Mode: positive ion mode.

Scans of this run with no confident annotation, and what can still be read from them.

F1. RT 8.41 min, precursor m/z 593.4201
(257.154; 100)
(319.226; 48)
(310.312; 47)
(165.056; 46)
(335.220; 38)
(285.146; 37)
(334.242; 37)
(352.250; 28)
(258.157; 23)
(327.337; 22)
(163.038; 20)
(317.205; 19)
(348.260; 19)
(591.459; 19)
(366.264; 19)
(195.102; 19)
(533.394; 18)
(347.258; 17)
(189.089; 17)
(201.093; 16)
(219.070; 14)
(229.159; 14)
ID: Not annotated.

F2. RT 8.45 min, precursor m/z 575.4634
(163.039; 100) <C9H7O3+>
(279.232; 39) <C18H31O2+>
(575.462; 17) <precursor>
(164.043; 16)
(95.086; 11) <C7H11+>
(573.497; 9)
(261.221; 9) <C18H29O+>
(123.117; 9) <C9H15+>
(147.118; 8) <C11H15+>
(81.071; 7) <C6H9+>
(109.102; 7) <C8H13+>
(135.043; 7) <C8H7O2+>
(121.102; 7)
(145.030; 6) <C9H5O2+>
(137.133; 6) <C10H17+>
(135.117; 6)
(573.450; 6)
(280.237; 6)
(295.226; 6) <C18H31O3+>
(163.148; 5) <C12H19+>
(161.133; 5) <C12H17+>
(243.211; 5) <C18H27+>
ID: Ion formula probably C36H63O5+. A better scan would help confirm this.

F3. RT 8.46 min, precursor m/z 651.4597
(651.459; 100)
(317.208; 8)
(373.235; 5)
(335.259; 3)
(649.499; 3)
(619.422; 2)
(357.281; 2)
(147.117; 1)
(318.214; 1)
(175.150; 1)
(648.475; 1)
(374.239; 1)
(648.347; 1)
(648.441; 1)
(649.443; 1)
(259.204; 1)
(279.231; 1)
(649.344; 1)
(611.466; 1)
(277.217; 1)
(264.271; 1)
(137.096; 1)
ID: No confident match or formula.

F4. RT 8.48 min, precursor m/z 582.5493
(264.269; 100) <C18H34N+>
(582.557; 29)
(265.273; 24)
(184.170; 22) <C11H22NO+>
(282.280; 15) <C18H36NO+>
(252.269; 15) <C17H34N+>
(564.535; 6) <C36H70NO3+ (loss of H2O)>
(283.285; 4)
(253.272; 4)
(516.513; 4)
(546.528; 3)
(528.515; 3)
(558.018; 3)
(565.537; 3)
(382.374; 2)
(185.173; 2)
(497.277; 2)
ID: A weak lead: Cer 36:1;O3, C36H71NO4, [M+H]+.

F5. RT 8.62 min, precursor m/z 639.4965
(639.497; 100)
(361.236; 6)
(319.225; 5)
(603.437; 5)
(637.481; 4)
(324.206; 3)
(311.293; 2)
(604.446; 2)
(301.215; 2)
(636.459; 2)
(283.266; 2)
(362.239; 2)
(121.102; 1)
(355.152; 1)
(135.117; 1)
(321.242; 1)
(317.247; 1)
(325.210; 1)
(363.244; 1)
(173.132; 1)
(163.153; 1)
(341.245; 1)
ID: No confident match or formula.

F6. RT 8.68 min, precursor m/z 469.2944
(155.011; 100) <C3H8O5P+>
(98.985; 35) <H4O4P+>
(104.994; 5)
(229.046; 4) <C6H14O7P+>
(173.022; 3)
(409.305; 3)
(116.993; 2)
(187.044; 2)
(295.155; 2)
(123.041; 2)
(156.016; 2)
ID: Ion C22H46O8P+, likely [M+H]+ of C22H45O8P; structure open. Class: Glycerophospholipids.

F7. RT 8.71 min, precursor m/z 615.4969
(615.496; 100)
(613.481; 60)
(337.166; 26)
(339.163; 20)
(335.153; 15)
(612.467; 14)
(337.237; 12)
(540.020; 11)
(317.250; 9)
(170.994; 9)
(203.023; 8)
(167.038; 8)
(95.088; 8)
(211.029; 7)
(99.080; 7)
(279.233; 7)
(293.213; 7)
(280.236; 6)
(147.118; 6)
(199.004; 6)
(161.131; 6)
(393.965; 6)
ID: Fragments with one fitting formula: 147.118 C11H15+.

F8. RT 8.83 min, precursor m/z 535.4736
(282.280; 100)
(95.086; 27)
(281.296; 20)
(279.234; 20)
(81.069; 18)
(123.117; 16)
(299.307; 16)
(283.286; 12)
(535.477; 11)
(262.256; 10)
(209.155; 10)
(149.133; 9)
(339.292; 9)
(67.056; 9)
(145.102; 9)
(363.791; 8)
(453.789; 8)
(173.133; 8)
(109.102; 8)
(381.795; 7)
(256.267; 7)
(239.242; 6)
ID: Fragments with one fitting formula: 149.133 C11H17+, 145.102 C11H13+, 123.117 C9H15+, 109.102 C8H13+, 95.086 C7H11+, 67.056 C5H7+.

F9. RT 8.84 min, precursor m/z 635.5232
(339.290; 100) <C21H39O3+>
(599.504; 100) <C39H67O4+ (loss of 2 H2O)>
(335.258; 71) <C21H35O3+>
(261.222; 49) <C18H29O+>
(600.506; 41)
(340.293; 26)
(135.118; 21)
(121.102; 21)
(95.088; 19)
(265.254; 16) <C18H33O+>
(149.132; 15)
(336.263; 14)
(361.237; 14)
(109.102; 13) <C8H13+>
(243.212; 12) <C18H27+>
(107.087; 10) <C8H11+>
(262.225; 10)
(319.228; 9) <C20H31O3+>
(163.148; 9) <C12H19+>
(161.134; 9) <C12H17+>
(317.249; 8) <C21H33O2+>
(147.117; 8) <C11H15+>
ID: Ion C39H71O6+, likely [M+H]+ of C39H70O6; structure open.

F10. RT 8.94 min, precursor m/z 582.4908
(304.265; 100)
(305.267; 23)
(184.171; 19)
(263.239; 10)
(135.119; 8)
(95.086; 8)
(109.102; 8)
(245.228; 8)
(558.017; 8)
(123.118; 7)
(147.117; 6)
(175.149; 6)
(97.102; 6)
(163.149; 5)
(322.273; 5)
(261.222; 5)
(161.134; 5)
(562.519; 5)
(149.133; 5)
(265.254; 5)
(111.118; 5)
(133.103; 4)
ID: Fragments with one fitting formula: 163.149 C12H19+, 161.134 C12H17+, 147.117 C11H15+, 123.118 C9H15+, 109.102 C8H13+, 97.102 C7H13+, 95.086 C7H11+. Ranked ion formulas (unconfirmed): C38H64NO3+, score 0.17.

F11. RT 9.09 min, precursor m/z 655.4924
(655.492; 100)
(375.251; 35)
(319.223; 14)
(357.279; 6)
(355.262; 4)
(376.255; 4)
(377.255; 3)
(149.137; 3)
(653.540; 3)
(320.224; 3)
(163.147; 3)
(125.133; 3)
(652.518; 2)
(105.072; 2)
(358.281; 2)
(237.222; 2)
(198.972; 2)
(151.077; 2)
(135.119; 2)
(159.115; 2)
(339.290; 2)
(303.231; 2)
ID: Fragments with one fitting formula: 151.077 C9H11O2+, 125.133 C9H17+.

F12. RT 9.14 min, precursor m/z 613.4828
(613.483; 100) <precursor>
(339.289; 40) <C21H39O3+>
(311.260; 32) <C19H35O3+>
(335.257; 29) <C21H35O3+>
(135.119; 29)
(121.102; 27)
(161.133; 23) <C12H17+>
(95.087; 22) <C7H11+>
(149.135; 20)
(575.503; 20)
(595.478; 19) <C39H63O4+ (loss of H2O)>
(173.132; 19) <C13H17+>
(133.103; 19) <C10H13+>
(261.222; 17) <C18H29O+>
(107.087; 17)
(123.119; 17)
(596.476; 17)
(159.116; 16) <C12H15+>
(611.497; 16)
(259.204; 15)
(337.278; 14) <C21H37O3+>
(199.147; 13)
ID: Ion C39H65O5+, likely [M+H]+ of C39H64O5; structure open.

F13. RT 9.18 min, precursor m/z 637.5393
(601.521; 100) <C39H69O4+ (loss of 2 H2O)>
(339.290; 63) <C21H39O3+>
(635.465; 58)
(337.276; 52) <C21H37O3+>
(602.525; 45)
(95.086; 18) <C7H11+>
(321.241; 15) <C20H33O3+>
(355.264; 15)
(135.117; 13)
(363.253; 13)
(357.281; 13)
(340.293; 12)
(338.276; 12)
(121.102; 11)
(335.260; 10) <C21H35O3+>
(263.238; 9) <C18H31O+>
(265.253; 9) <C18H33O+>
(109.102; 9) <C8H13+>
(81.070; 9) <C6H9+>
(149.132; 9) <C11H17+>
(603.522; 8)
(83.087; 8) <C6H11+>
ID: Ion formula probably C39H73O6+.

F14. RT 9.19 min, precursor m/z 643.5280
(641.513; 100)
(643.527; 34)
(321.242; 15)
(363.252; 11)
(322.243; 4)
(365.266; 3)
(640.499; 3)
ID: Ranked ion formulas (unconfirmed): C36H71N2O7+, score 0.11.

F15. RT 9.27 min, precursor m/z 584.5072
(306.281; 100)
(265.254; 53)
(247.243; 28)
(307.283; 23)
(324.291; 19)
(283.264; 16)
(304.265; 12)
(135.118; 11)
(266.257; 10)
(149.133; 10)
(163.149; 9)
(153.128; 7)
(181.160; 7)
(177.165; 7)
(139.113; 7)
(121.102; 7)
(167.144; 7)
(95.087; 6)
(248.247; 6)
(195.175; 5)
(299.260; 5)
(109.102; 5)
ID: Fragments with one fitting formula: 163.149 C12H19+, 149.133 C11H17+, 109.102 C8H13+, 95.087 C7H11+. Ranked ion formulas (unconfirmed): C38H66NO3+, score 0.17.

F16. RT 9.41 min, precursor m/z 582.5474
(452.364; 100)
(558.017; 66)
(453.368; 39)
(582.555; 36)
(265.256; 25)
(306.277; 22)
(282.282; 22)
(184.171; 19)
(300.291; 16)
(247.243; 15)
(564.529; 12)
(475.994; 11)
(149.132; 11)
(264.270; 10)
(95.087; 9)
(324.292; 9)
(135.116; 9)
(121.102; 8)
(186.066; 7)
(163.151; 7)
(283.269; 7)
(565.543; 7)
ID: Fragments with one fitting formula: 95.087 C7H11+.

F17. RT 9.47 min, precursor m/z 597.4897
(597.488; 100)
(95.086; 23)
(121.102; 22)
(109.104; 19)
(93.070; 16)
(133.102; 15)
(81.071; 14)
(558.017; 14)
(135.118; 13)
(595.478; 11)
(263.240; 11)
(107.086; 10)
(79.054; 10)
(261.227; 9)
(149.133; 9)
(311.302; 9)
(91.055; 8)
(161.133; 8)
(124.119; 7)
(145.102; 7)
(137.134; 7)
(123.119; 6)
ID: Fragments with one fitting formula: 149.133 C11H17+, 145.102 C11H13+, 137.134 C10H17+, 133.102 C10H13+, 107.086 C8H11+, 95.086 C7H11+, 93.070 C7H9+, 91.055 C7H7+, 81.071 C6H9+. Often a marker: 91.055 (benzyl or tropylium); isomers are possible.

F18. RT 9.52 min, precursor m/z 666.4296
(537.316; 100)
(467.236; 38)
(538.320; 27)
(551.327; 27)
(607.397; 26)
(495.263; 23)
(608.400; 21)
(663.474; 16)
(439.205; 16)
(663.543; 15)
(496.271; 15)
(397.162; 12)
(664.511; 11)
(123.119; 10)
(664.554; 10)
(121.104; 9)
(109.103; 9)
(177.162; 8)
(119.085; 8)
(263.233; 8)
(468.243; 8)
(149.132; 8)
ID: Not annotated.

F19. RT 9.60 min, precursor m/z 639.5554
(339.292; 100) <C21H39O3+>
(603.536; 59) <C39H71O4+ (loss of 2 H2O)>
(604.540; 29)
(340.295; 20)
(356.295; 9)
(265.254; 9) <C18H33O+>
(95.087; 8) <C7H11+>
(605.546; 8)
(357.282; 8)
(83.087; 8) <C6H11+>
(109.102; 7) <C8H13+>
(163.149; 6) <C12H19+>
(135.118; 6)
(149.133; 5) <C11H17+>
(247.241; 5) <C18H31+>
(619.535; 5)
(621.547; 4) <C39H73O5+ (loss of H2O)>
(636.519; 4)
(266.258; 4)
(341.296; 4)
(161.133; 4)
(97.104; 4)
ID: Ion formula probably C39H75O6+.

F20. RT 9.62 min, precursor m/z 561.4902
(282.281; 100)
(109.102; 30) <C8H13+>
(306.281; 27)
(95.087; 25) <C7H11+>
(279.232; 23) <C18H31O2+>
(123.118; 19) <C9H15+>
(300.292; 19)
(283.283; 17)
(137.134; 15) <C10H17+>
(135.118; 15)
(245.228; 15) <C18H29+>
(263.239; 14) <C18H31O+>
(147.118; 12) <C11H15+>
(133.102; 11) <C10H13+>
(97.103; 11) <C7H13+>
(163.150; 11) <C12H19+>
(121.102; 10)
(81.071; 10) <C6H9+>
(264.272; 10)
(175.150; 9) <C13H19+>
(149.134; 8) <C11H17+>
(119.086; 8) <C9H11+>
ID: Ion formula probably C36H65O4+.

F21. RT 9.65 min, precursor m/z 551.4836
(149.133; 100) <C11H17+>
(147.118; 97) <C11H15+>
(161.134; 94) <C12H17+>
(107.086; 94) <C8H11+>
(135.117; 87)
(133.102; 86) <C10H13+>
(551.481; 81) <precursor>
(271.245; 80)
(159.118; 79) <C12H15+>
(121.102; 76)
(119.087; 76) <C9H11+>
(145.101; 73) <C11H13+>
(123.117; 71) <C9H15+>
(95.087; 69) <C7H11+>
(175.149; 68) <C13H19+>
(189.165; 62) <C14H21+>
(109.102; 61) <C8H13+>
(173.134; 54) <C13H17+>
(215.180; 54) <C16H23+>
(177.165; 53) <C13H21+>
(157.101; 51) <C12H13+>
(270.281; 48)
ID: Ion formula probably C36H64NaO2+. This ion alone may not settle the call.

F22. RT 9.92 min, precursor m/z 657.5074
(657.505; 100) <precursor>
(377.267; 49)
(401.267; 20) <C23H38NaO4+>
(375.253; 15)
(356.296; 13)
(378.272; 11)
(339.270; 9) <C24H35O+>
(402.272; 6)
(655.544; 5)
(357.297; 4)
(321.262; 4)
(121.102; 4)
(376.255; 3)
(147.120; 3)
(215.183; 3)
(654.535; 3)
(123.118; 3) <C9H15+>
(135.119; 2)
(229.159; 2) <C16H21O+>
(177.165; 2) <C13H21+>
(655.983; 2)
(379.275; 2)
ID: Ion formula probably C39H70NaO6+.
